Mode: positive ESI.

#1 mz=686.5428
117.0929	10
133.0858	92	C6H13O3+
134.0887	8
135.0900	5
141.1626	8	C10H21+
155.1777	9	C11H23+
161.1166	8	C8H17O3+
169.1934	7	C12H25+
175.0965	9	C8H15O4+
177.1107	100	C8H17O4+
178.1132	8
211.2416	16	C15H31+
212.2451	7
221.1387	25	C10H21O5+
255.2652	19	C17H35O+
265.1661	29	C12H25O6+
283.1793	11
299.2923	47	C19H39O2+
300.3008	8
309.1909	10	C14H29O7+
343.3197	16	C21H43O3+
344.3248	6
353.2189	17	C16H33O8+
354.2320	6
397.2471	8
398.2440	6
415.2543	9	C18H39O10+
459.2781	16	C20H43O11+
625.4942	7	C33H69O10+
669.5126	57	C35H73O11+
670.5226	15
686.5388	36	C35H76NO11+ precursor
-> C35H76NO11+; most likely C35H72O11 as [M+NH4]+. No structure assigned. Confidence 0.81. Observed at 9.7 min.
Possible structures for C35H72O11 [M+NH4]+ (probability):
- CCCCCCCCCCCCCCCOCCOCCOCCOCCOCCOCCOCCOCCOCCOCCO (45%)
- other (55%)

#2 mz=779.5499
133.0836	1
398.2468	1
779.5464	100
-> Ion formula C39H80NaO13+; adduct and structure open. Another ion of the same compound would help confirm this. Observed at 9.7 min.

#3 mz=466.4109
97.1019	7	C7H13+
111.1157	5	C8H15+
127.1467	6	C9H19+
133.0857	100
134.0883	9
141.1623	5	C10H21+
151.0950	30	C6H15O4+
155.1809	5	C11H23+
169.1967	5	C12H25+
177.1121	39
195.1219	21	C8H19O5+
211.2422	7	C15H31+
221.1402	6
239.1478	84	C10H23O6+
240.1506	9
299.2950	7
343.3133	9
449.3838	32	C25H53O6+
450.3875	15
451.3797	5
-> [M+NH4]+ of C25H52O6; a weak lead is CCCCCCCCCCCCCCCOCCOCCOCCOCCOCCO or something close to it. Class: Organooxygen compounds. Confidence 0.53. Observed at 9.9 min.
Possible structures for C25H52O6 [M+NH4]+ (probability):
- CCCCCCCCCCCCCCCOCCOCCOCCOCCOCCO (53%)
- other (47%)

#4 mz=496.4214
117.0902	5	C6H13O2+
118.0944	4
125.1321	4	C9H17+
127.1471	6	C9H19+
133.0856	100
134.0891	8
139.1473	4	C10H19+
141.1628	8	C10H21+
151.0963	4	C6H15O4+
155.1793	7	C11H23+
177.1118	72
178.1164	7
195.1201	12
197.2259	32	C14H29+
198.2273	5
221.1378	5
239.1482	18	C10H23O6+
241.2523	5	C16H33O+
259.1748	11
265.1652	4	C12H25O6+
281.1896	5
283.1747	46	C12H27O7+
284.1757	13
285.1739	4
285.2768	14
329.3039	6
411.2001	4
435.3676	4	C24H51O6+
436.3812	4
479.3933	35	C26H55O7+
480.3957	16
-> C26H58NO7+; most likely C26H54O7 as [M+NH4]+. No structure assigned. This scan alone may not settle the call. Confidence 0.82. Observed at 9.4 min.
Possible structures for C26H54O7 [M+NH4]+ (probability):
- 3,6,9,12,15,18-Hexaoxadotriacontan-1-ol, CCCCCCCCCCCCCCOCCOCCOCCOCCOCCOCCO (35%)
- CCCCCCCCCCCCC(C)OCCOCCOCCOCCOCCOCCO (in silico) (6%)
- other (59%)

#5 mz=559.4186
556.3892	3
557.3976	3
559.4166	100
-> Best ion formula, uncertain: C29H60NaO8+. This scan alone may not settle the call. Observed at 9.6 min.

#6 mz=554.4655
97.1018	5	C7H13+
111.1186	4
117.0905	7	C6H13O2+
127.1476	6	C9H19+
133.0865	100
134.0886	11
135.1034	4
141.1632	4	C10H21+
155.1770	9
161.1161	4	C8H17O3+
169.1927	7
177.1113	76
178.1142	11
195.1245	8	C8H19O5+
211.2404	14	C15H31+
221.1384	13
239.1468	9	C10H23O6+
255.2653	3
265.1625	4	C12H25O6+
283.1750	9	C12H27O7+
284.1800	3
299.2919	19	C19H39O2+
300.2939	4
327.2008	41	C14H31O8+
328.2062	5
343.3193	9
344.3221	4
493.4039	4	C27H57O7+
537.4339	38	C29H61O8+
538.4362	11
554.4611	6	C29H64NO8+ precursor
-> [M+NH4]+ of C29H60O8; a weak lead is CCCCCCCCCCCCCCCOCCOCCOCCOCCOCCOCCOCCO or something close to it. Class: Organooxygen compounds. Confidence 0.54. Observed at 9.9 min.
Possible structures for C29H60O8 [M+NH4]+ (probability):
- CCCCCCCCCCCCCCCOCCOCCOCCOCCOCCOCCOCCO (54%)
- other (46%)

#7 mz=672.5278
111.1166	4	C8H15+
117.0908	10	C6H13O2+
125.1361	3
127.1474	10	C9H19+
131.0679	5
133.0855	100	C6H13O3+
134.0887	9
135.1016	5	C6H15O3+
141.1652	6	C10H21+
155.1768	7
161.1149	5
175.0933	3
177.1115	88	C8H17O4+
178.1157	5
197.2262	19	C14H29+
198.2311	4
221.1377	15	C10H21O5+
222.1430	3
239.1502	4
241.2523	6	C16H33O+
265.1638	9	C12H25O6+
285.2759	14	C18H37O2+
286.2809	5
309.1884	6	C14H29O7+
329.3039	13	C20H41O3+
330.3063	3
347.2241	6
353.2190	5	C16H33O8+
373.3236	3
459.2775	13	C20H43O11+
460.2778	4	C19H42NO11+
612.4805	3
655.4971	24	C34H71O11+
656.5027	8
657.4943	3
672.5197	24	C34H74NO11+ precursor
-> [M+NH4]+ of C34H70O11; a weak lead is CCCCCCCCCCCCCCOCCOCCOCCOCCOCCOCCOCCOCCOCCOCCO or something close to it. Class: Organooxygen compounds. Confidence 0.51. Observed at 9.3 min.
Possible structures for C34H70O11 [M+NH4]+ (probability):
- CCCCCCCCCCCCCCOCCOCCOCCOCCOCCOCCOCCOCCOCCOCCO (51%)
- other (49%)

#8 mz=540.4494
111.1177	7	C8H15+
113.1309	4
117.0898	6	C6H13O2+
127.1477	4
133.0860	100
134.0875	9
141.1625	6	C10H21+
151.0949	3
155.1786	5	C11H23+
177.1116	66
178.1149	7
195.1222	4
197.2246	13	C14H29+
198.2272	5
221.1371	11
239.1471	6	C10H23O6+
241.2509	3
281.1829	4
283.1744	7	C12H27O7+
285.2762	14	C18H37O2+
286.2762	6	C17H36NO2+
327.1998	30	C14H31O8+
328.2029	6
329.3036	5
435.3680	4
479.3940	5	C26H55O7+
523.4171	27	C28H59O8+
524.4248	9
-> C28H62NO8+; most likely C28H58O8 as [M+NH4]+. No structure assigned. Class: Organooxygen compounds. This scan alone may not settle the call. Confidence 0.84. Observed at 9.4 min.
Possible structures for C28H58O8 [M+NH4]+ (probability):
- CCCCCCCCCCCCCCOCCOCCOCCOCCOCCOCCOCCO (36%)
- other (64%)

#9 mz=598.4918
111.1147	5
113.1317	4
117.0908	12	C6H13O2+
127.1464	5	C9H19+
131.0689	6	C6H11O3+
133.0859	100
134.0894	8
135.1031	3
141.1650	4	C10H21+
155.1786	7	C11H23+
169.1949	4
175.0959	7	C8H15O4+
177.1118	69
178.1141	9
195.1237	5	C8H19O5+
211.2408	12	C15H31+
212.2431	4
221.1380	18
222.1331	4	C9H20NO5+
239.1492	5	C10H23O6+
255.2646	10
265.1626	9	C12H25O6+
283.1722	7
299.2936	24	C19H39O2+
300.2966	5
311.2874	4
327.1971	9
343.3179	8
344.3180	5
371.2260	25	C16H35O9+
372.2322	9
373.2276	4
493.4005	5
581.4597	32	C31H65O9+
582.4637	12
598.4852	11	C31H68NO9+ precursor
-> [M+NH4]+ of C31H64O9; a weak lead is CCCCCCCCCCCCCCCOCCOCCOCCOCCOCCOCCOCCOCCO or something close to it. Class: Organooxygen compounds. Confidence 0.51. Observed at 9.8 min.
Possible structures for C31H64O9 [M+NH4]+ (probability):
- CCCCCCCCCCCCCCCOCCOCCOCCOCCOCCOCCOCCOCCO (41%)
- other (59%)

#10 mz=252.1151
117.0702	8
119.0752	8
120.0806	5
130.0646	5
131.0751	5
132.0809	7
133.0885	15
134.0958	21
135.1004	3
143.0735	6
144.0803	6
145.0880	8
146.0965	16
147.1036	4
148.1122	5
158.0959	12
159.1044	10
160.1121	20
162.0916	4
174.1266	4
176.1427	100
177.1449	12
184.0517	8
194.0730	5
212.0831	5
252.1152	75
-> Ranked ion formulas (unconfirmed): C14H19ClNO+ 0.19; C12H18N3OS+ 0.08. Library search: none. Observed at 14.2 min.

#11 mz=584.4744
97.1026	3
113.1333	3
117.0916	4
125.1315	3
127.1491	5	C9H19+
131.0690	4	C6H11O3+
133.0862	100	C6H13O3+
134.0899	5
135.1024	5	C6H15O3+
141.1624	4	C10H21+
155.1762	6
161.1207	4
177.1120	80	C8H17O4+
178.1140	10
197.2257	19	C14H29+
221.1372	14	C10H21O5+
239.1491	6	C10H23O6+
241.2499	5	C16H33O+
265.1632	5	C12H25O6+
283.1731	6	C12H27O7+
285.2784	12	C18H37O2+
286.2870	5
309.1924	4	C14H29O7+
327.2024	8	C14H31O8+
329.3023	13
371.2262	21	C16H35O9+
372.2334	5
523.4191	5	C28H59O8+
567.4478	28	C30H63O9+
568.4510	11
569.4473	3
584.4698	9	C30H66NO9+ precursor
-> [M+NH4]+ of C30H62O9; a weak lead is CCCCCCCCCCCCCCOCCOCCOCCOCCOCCOCCOCCOCCO or something close to it. Class: Organooxygen compounds. Confidence 0.52. Observed at 9.3 min.
Possible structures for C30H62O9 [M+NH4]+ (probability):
- CCCCCCCCCCCCCCOCCOCCOCCOCCOCCOCCOCCOCCO (52%)
- other (48%)

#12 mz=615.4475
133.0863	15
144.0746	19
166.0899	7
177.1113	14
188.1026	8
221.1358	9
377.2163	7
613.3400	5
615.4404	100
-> C32H64NaO9+; most likely C32H64O9 as [M+Na]+. No structure assigned. Another ion of the same compound would help confirm this. Confidence 0.80. Observed at 10.7 min.

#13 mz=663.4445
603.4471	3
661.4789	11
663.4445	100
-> Ion formula C33H68KO10+; adduct and structure open. Another ion of the same compound would help confirm this. Observed at 9.8 min.

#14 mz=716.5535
111.1172	8	C8H15+
117.0924	16	C6H13O2+
125.1346	8
127.1483	7	C9H19+
131.0695	10	C6H11O3+
133.0848	100	C6H13O3+
134.0871	19
141.1628	8	C10H21+
175.0951	17	C8H15O4+
177.1120	80	C8H17O4+
178.1148	9
197.2264	21	C14H29+
198.2289	8
221.1374	21	C10H21O5+
241.2531	10	C16H33O+
242.2547	6
265.1608	12	C19H21O+
285.2761	20	C18H37O2+
286.2784	11
329.3018	22	C20H41O3+
369.2355	7
415.2565	7	C18H39O10+
459.2861	7
503.3071	19	C22H47O12+
699.5262	42	C36H75O12+
700.5269	30	C35H74NO12+
701.5428	7
716.5477	40	C36H78NO12+ precursor
-> Best ion formula, uncertain: C36H78NO12+. Class: Organooxygen compounds. Confidence 0.87. Observed at 9.3 min.

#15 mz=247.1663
107.0610	9	C6H7N2+
124.0870	100	C6H10N3+
125.0902	6
148.0869	31	C8H10N3+
165.1126	16	C8H13N4+
189.1125	8	C10H13N4+
-> Best ion formula, uncertain: C12H19N6+. Confidence 0.74. Observed at 14.2 min.

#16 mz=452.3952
89.0604	6
117.0921	6	C6H13O2+
133.0854	100
134.0889	12
141.1649	8	C10H21+
151.0966	16	C6H15O4+
177.1113	42
178.1154	6
195.1225	25	C8H19O5+
197.2260	8	C14H29+
198.2274	5
237.1604	12
239.1475	72	C10H23O6+
240.1508	6
241.2514	6	C16H33O+
285.2783	14
435.3690	35	C24H51O6+
436.3697	12
-> [M+NH4]+ of C24H50O6; a weak lead is CCCCCCCCCCCCCCOCCOCCOCCOCCOCCO or something close to it. Class: Organooxygen compounds. Confidence 0.50. Observed at 9.5 min.
Possible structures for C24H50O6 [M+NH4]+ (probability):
- CCCCCCCCCCCCCCOCCOCCOCCOCCOCCO (43%)
- CCCCCCCCCCCCC(C)OCCOCCOCCOCCOCCO (in silico) (5%)
- other (52%)

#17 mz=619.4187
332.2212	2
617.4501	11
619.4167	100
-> Ion formula C31H64KO9+; adduct and structure open. Another ion of the same compound would help confirm this. Observed at 9.8 min.

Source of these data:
Species named by the depositors: Homo sapiens
Mass spectrometer: maXis
Health: asthma
Material: child mattress dust
Dataset: Mattress Dust
MassIVE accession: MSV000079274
